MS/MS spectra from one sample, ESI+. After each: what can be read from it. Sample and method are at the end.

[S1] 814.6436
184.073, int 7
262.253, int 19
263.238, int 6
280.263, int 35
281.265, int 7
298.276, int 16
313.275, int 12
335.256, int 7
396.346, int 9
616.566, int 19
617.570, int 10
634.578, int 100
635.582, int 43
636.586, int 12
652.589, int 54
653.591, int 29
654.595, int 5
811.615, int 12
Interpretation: Precursor loses C6H10O5 to 652.589, C6H12O6 to 634.578. A weak lead: HexCer 40:2;O4, C46H87NO10, [M+H]+. Estimated probability 0.54. Observed at 10.8 min.

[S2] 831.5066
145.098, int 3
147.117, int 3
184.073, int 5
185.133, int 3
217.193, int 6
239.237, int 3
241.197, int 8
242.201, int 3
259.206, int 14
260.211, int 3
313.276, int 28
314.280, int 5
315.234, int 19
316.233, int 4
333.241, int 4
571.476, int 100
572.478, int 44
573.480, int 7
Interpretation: A weak lead: PI 34:4, C43H75O13P, [M+H]+. Estimated probability 0.50. Observed at 9.2 min.

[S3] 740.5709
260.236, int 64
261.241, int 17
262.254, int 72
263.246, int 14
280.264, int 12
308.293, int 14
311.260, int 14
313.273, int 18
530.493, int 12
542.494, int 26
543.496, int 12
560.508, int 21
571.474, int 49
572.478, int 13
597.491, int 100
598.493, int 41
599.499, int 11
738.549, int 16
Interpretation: Precursor loses C6H12O6 to 560.508. Assigned ions: 597.491 C39H65O4+, 262.254 C18H32N+, 260.236 C18H30N+. Likely formula C42H77NO9 ([M+H]+, ion C42H78NO9+). Estimated probability 0.94. Observed at 10.1 min.

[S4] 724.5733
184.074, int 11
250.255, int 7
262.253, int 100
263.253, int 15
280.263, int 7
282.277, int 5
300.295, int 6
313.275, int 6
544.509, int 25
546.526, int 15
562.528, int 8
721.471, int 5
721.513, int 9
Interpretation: Precursor loses C6H12O6 to 544.509. Main product ions: 544.509 C36H66NO2+, 262.253 C18H32N+. A weak lead: HexCer 36:3;O2, C42H77NO8, [M+H]+. Estimated probability 0.62. Observed at 10.5 min.

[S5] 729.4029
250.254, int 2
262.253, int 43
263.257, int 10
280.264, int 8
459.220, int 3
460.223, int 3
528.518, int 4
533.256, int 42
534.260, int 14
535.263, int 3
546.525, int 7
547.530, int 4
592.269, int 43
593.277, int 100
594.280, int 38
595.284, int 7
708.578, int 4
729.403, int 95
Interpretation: Not annotated. Observed at 10.7 min.

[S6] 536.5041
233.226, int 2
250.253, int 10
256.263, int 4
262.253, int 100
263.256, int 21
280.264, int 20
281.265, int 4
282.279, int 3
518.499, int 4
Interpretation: Main product ions: 280.264 C18H34NO+, 262.253 C18H32N+, 256.263 C16H34NO+, 250.253 C17H32N+. A weak lead: Cer 34:2;O2, C34H65NO3, [M+H]+. Estimated probability 0.54. Observed at 10.9 min.

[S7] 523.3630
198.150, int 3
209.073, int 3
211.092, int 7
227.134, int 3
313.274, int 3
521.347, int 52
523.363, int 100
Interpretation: Best ion formula, uncertain: C28H52NaO7+. Observed at 9.1 min.

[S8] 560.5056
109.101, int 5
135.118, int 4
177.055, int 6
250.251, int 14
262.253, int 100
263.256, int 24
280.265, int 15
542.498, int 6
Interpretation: A weak lead: Cer 36:4;O2, C36H65NO3, [M+H]+. Estimated probability 0.50. Observed at 10.7 min.

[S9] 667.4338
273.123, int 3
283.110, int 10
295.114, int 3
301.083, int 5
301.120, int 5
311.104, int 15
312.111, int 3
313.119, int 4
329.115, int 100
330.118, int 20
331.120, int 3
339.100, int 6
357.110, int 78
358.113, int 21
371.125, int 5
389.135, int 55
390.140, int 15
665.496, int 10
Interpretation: Tentative formulas, best first: C37H64O8P+ 0.14. Observed at 9.9 min.

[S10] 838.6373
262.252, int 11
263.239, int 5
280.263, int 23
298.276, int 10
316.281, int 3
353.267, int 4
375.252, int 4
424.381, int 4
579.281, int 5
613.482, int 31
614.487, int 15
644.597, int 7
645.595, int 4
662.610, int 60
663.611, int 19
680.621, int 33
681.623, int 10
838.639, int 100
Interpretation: A weak lead: HexCer 40:1;O4, C46H89NO10, [M+Na]+. Another ion of the same compound would help confirm this. Estimated probability 0.62. Observed at 11.3 min.

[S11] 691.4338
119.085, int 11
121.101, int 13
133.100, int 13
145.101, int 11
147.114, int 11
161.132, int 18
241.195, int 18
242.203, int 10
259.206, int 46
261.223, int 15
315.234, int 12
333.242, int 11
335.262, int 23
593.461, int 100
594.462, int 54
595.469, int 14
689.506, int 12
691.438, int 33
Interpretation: Peaks explained: 593.461 C39H61O4+, 259.206 C18H27O+. Likely formula C39H63O8P ([M+H]+, ion C39H64O8P+). Estimated probability 0.85. Observed at 9.2 min.

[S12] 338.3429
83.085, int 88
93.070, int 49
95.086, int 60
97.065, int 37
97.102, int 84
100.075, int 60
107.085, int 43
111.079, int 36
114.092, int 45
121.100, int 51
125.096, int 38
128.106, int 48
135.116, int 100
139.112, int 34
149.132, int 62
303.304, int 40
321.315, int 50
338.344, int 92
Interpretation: Precursor loses NH3 to 321.315, H2O + NH3 to 303.304. Likely formula C22H43NO ([M+H]+, ion C22H44NO+). Estimated probability 0.96. Observed at 9.7 min.

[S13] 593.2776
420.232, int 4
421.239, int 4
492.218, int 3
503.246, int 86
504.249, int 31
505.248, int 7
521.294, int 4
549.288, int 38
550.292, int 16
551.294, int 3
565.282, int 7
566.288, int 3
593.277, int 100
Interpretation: Precursor loses CO2 to 549.288. Tentative formulas, best first: C34H41O9+ 0.63; C27H46O12P+ 0.22; C35H37N4O5+ 0.12. Observed at 9.9 min.

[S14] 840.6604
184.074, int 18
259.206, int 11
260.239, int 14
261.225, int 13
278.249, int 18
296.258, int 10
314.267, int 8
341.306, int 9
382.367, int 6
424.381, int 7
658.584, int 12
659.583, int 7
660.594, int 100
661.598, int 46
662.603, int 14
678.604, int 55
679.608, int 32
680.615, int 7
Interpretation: Precursor loses C6H10O5 to 678.604, C6H12O6 to 660.594. Likely formula C48H89NO10 ([M+H]+, ion C48H90NO10+). Estimated probability 0.76. Observed at 10.4 min.

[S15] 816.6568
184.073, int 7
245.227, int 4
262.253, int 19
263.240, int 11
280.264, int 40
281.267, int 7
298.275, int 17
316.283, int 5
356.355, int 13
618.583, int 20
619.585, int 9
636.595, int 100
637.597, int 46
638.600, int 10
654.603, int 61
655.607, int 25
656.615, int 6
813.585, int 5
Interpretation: Precursor loses C6H10O5 to 654.603, C6H12O6 to 636.595. Fragment formulas: 654.603 C40H80NO5+, 636.595 C40H78NO4+, 618.583 C40H76NO3+, 298.275 C18H36NO2+, 280.264 C18H34NO+, 262.253 C18H32N+. A weak lead: HexCer 40:1;O4, C46H89NO10, [M+H]+. Estimated probability 0.67. Observed at 11.3 min.

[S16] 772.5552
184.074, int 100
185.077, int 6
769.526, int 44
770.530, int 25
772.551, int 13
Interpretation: Probably PC 34:3;O, C42H78NO9P, as [M+H]+. Estimated probability 0.77. Observed at 10.1 min.

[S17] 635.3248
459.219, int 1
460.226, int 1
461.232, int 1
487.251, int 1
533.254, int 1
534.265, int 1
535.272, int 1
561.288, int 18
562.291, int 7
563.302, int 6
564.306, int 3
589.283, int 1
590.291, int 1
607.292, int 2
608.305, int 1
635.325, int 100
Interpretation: Precursor loses C2H4 to 607.292. Tentative formulas, best first: C37H47O9+ 0.14; C30H51O14+ 0.08. Observed at 9.9 min.

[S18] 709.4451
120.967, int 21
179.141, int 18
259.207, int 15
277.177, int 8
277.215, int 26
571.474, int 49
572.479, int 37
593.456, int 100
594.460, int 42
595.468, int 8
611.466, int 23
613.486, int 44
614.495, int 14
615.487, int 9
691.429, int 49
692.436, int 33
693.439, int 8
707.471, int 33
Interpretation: Precursor loses H2O to 691.429, H3PO4 to 611.466. Best ion formula, uncertain: C37H67NaO9P+. Estimated probability 0.52. Observed at 10.1 min.

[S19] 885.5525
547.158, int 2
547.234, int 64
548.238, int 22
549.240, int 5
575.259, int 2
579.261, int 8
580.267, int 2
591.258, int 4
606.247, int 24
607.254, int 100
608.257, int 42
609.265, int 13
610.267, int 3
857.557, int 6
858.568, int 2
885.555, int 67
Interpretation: Likely formula C55H72N4O6 ([M+H]+, ion C55H73N4O6+). Estimated probability 0.90. Observed at 12.9 min.
Chance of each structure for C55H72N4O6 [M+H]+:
30% C=CC1=C(C)C2=NC1=CC1=NC(=C(CC)C1=CO)C=c1[nH]c3c(c1C)C(=O)C(C(=O)OC)C=3C1=NC(=C2)C(C)C1CCC(=O)OCC=C(C)CCCC(C)CCCC(C)CCCC(C)C
7% C=CC1=C(C)C2=NC1=CC1=NC(=CC3=NC4=C(C5=NC(=C2)C(C)C5CCC(=O)OCC=C(C)CCCC(C)CCCC(C)CCCC(C)C)C(O)(C(=O)OC)C(=O)C4=C3C)C(CC)=C1C
4% C=CC1=C2C=C3N=C(C=c4[nH]c5c(c4C)C(=O)C(C(=O)OC)C=5C4=NC(=CC(=N2)C1=CO)C(C)C4CCC(=O)OCC=C(C)CCCC(C)CCCC(C)CCCC(C)C)C(CC)=C3C
59% other

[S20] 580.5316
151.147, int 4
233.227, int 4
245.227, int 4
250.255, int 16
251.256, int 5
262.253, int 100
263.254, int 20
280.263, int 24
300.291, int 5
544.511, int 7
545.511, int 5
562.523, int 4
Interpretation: Peaks explained: 544.511 C36H66NO2+, 300.291 C18H38NO2+, 280.263 C18H34NO+, 262.253 C18H32N+, 250.255 C17H32N+, 233.227 C17H29+. Likely formula C36H69NO4 ([M+H]+, ion C36H70NO4+). Estimated probability 0.95. Observed at 11.2 min.

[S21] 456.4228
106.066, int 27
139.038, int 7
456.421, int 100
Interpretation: Ion formula C31H54NO+; adduct and structure open. Another ion of the same compound would help confirm this. Estimated probability 0.94. Observed at 11.1 min.

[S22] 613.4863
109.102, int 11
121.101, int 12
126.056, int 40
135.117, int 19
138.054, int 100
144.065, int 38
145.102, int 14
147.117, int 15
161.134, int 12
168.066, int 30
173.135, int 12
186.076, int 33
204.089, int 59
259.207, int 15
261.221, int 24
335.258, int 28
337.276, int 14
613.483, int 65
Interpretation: Best ion formula, uncertain: C39H65O5+. Some main peaks are unassigned, so the spectrum may be mixed. Observed at 9.2 min.

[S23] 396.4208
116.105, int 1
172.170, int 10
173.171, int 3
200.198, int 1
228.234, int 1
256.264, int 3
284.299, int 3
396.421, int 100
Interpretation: Assigned ions: 256.264 C16H34NO+, 172.170 C10H22NO+. [M+H]+ of C26H53NO; a weak lead is N-octyloctadecanamide, CCCCCCCCCCCCCCCCCC(=O)NCCCCCCCC or something close to it. Estimated probability 0.52. Observed at 10.8 min.
Chance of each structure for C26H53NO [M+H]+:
13% N-octyloctadecanamide, CCCCCCCCCCCCCCCCCC(=O)NCCCCCCCC
12% N-hexadecyldecanamide, CCCCCCCCCCCCCCCCNC(=O)CCCCCCCCC
7% 16-methyl-N-octylheptadecanamide, CCCCCCCCNC(=O)CCCCCCCCCCCCCCC(C)C
4% N,N-dioctyldecanamide, CCCCCCCCCC(=O)N(CCCCCCCC)CCCCCCCC
64% other

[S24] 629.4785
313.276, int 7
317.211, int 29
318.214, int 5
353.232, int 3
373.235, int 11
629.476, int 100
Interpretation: Best ion formula, uncertain: C37H66NaO6+. Observed at 10.8 min.

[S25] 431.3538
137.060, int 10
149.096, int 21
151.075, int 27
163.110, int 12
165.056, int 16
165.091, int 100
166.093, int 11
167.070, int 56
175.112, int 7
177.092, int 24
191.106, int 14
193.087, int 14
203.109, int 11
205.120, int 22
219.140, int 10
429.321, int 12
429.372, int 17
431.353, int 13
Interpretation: Best ion formula, uncertain: C28H47O3+. A better scan would help confirm this. Estimated probability 0.70. Observed at 10.7 min.
Chance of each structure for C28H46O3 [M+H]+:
7% CC1=C(C)C2=C(CCC(C)(CCCC(C)CCCC(C)CCCC(C)C)O2)C(=O)C1=O
4% CC(=CCC1=C(O)C(C)=C(C)C(=O)C1=O)CCCC(C)CCCC(C)CCCC(C)C
3% Cc1c(O)cc2c(c1C)OC(C)(CCCC(C)CCCC(C)CCCC(C)C)CC2=O
86% other

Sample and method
Source given for the study: food fermentation metagenome
MS platform: maXis
Study design: Global FoodOmics study of food samples including chocolate, tea, egg, dairy and others from a plate of fermented or ethanol-extracted foods. Runs are different food items analysed by LC-MS/MS, plus solvent blanks and standards. The design is a survey of food types rather than a treatment comparison.
Preparation in this study: Standard ethanol extraction of foods; C18 reversed-phase UHPLC on Bruker maXis Impact QTOF, positive polarity data-dependent MS/MS.
Method: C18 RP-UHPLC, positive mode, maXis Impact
Extract: ethanol
Dataset: GFOP - Food - Plate6 chocolate tea egg
